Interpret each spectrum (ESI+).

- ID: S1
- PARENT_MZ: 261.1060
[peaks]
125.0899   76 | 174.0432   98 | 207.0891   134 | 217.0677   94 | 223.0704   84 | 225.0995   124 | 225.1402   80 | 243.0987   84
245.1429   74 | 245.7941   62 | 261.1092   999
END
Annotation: Best ion formula, uncertain: C13H18NaO4+. Another ion of the same compound would help confirm this. Retention time: 152 s.

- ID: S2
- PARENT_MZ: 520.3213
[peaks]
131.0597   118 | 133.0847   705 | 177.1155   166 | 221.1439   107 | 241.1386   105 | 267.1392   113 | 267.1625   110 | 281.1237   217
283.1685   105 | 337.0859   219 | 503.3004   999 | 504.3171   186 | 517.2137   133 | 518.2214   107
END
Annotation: Precursor loses NH3 to 503.3004. Formula: undetermined. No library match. Retention time: 165 s.

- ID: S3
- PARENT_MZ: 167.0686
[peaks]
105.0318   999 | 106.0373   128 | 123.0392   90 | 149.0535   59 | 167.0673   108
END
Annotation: [M+H]+ of C9H10O3; best candidate, uncertain: 2-Hydroxyethyl benzoate, O=C(OCCO)c1ccccc1. Confidence 0.65. Retention time: 179 s.
Chance of each structure for C9H10O3 [M+H]+: 2-Hydroxyethyl benzoate, O=C(OCCO)c1ccccc1: 0.65 | not listed: 0.35
Assigned peaks: 105.0318 = C7H5O+ (loss of C2H6O2)

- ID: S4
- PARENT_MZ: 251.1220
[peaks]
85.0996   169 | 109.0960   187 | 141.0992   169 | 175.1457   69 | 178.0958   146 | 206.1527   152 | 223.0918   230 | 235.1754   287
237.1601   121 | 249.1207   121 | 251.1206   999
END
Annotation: Precursor loses C2H4 to 223.0918. Small ions: 85.0996 C6H13+. Formula: undetermined. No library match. Retention time: 338 s.

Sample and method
Species: Homo sapiens
Instrument: maXis
Extract: 80% methanol
Clinical group: deceased
Method: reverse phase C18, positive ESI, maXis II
Material: skin swab
Treatment: decomposition of donor body outdoors
Study: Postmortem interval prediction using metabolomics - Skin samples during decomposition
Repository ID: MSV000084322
